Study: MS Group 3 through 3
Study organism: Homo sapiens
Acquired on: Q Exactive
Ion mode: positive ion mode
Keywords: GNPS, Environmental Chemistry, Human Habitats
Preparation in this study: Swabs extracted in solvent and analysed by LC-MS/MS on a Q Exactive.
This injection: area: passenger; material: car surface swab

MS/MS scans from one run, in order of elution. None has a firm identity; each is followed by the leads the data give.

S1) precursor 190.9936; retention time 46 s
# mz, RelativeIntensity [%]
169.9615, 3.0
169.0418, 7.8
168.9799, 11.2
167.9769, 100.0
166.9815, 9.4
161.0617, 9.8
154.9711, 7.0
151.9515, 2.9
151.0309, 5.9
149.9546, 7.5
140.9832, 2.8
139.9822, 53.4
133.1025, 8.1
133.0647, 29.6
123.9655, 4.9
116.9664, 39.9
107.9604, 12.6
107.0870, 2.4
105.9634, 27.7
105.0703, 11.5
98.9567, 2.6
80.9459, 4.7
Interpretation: Reads as inorganic or metal-containing ion.

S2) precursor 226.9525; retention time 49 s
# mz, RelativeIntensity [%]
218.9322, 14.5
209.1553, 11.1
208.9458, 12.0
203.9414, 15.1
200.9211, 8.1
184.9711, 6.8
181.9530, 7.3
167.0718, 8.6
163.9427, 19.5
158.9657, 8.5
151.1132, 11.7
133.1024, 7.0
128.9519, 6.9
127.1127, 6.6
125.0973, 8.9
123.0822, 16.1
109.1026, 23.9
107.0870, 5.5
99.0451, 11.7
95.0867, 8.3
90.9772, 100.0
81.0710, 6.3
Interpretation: Reads as inorganic or metal-containing ion. This scan alone may not settle the call.

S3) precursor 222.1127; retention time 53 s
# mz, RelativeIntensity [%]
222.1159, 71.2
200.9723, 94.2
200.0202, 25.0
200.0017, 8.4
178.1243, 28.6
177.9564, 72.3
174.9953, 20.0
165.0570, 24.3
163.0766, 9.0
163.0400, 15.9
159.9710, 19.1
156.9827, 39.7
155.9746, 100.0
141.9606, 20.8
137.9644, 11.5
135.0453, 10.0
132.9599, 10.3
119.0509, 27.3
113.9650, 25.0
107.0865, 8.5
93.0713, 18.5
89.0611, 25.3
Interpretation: Precursor loses CO2 to 178.1243, C3H9N to 163.0400, C5H7NO3 to 93.0713. Low-mass fragments fit 107.0865 C8H11+.

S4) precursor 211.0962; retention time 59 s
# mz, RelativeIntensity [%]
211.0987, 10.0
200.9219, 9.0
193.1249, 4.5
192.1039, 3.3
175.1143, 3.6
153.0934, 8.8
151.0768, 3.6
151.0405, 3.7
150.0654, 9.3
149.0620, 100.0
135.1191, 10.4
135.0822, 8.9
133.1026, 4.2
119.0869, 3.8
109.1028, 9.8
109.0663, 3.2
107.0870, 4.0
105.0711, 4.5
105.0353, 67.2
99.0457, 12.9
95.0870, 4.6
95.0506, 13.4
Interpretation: The ion is C11H15O4+. This scan alone may not settle the call. Some main peaks are unassigned, so the spectrum may be mixed.

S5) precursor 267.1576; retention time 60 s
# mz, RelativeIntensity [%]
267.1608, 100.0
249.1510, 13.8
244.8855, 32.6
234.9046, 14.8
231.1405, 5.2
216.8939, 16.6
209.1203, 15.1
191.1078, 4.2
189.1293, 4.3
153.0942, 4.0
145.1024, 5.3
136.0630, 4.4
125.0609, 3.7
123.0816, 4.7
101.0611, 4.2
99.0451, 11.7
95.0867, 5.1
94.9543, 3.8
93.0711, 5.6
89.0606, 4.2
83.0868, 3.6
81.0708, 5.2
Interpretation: Ion formula probably C15H23O4+. The call may need more than this one scan.

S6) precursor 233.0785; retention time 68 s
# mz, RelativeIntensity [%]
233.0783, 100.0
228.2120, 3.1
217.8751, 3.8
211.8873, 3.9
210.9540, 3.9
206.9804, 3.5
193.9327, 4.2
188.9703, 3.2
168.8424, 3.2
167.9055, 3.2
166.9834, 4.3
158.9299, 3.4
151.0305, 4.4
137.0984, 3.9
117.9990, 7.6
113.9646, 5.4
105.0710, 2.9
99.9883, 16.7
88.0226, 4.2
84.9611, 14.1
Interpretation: The ion is C11H14NaO4+. This ion alone may not settle the call.

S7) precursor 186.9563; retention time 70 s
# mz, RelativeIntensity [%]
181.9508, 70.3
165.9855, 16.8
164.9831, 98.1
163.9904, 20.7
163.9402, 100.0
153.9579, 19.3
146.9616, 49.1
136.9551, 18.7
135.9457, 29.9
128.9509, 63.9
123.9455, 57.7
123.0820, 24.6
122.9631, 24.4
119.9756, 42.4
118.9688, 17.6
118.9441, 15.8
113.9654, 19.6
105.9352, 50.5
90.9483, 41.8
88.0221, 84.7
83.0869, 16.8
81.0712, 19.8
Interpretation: Reads as inorganic or metal-containing ion.

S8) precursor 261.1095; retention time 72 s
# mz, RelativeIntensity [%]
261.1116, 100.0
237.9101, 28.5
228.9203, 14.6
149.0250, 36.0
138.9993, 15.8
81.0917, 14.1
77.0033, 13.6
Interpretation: Ion formula probably C10H22KO5+. This ion alone may not settle the call.
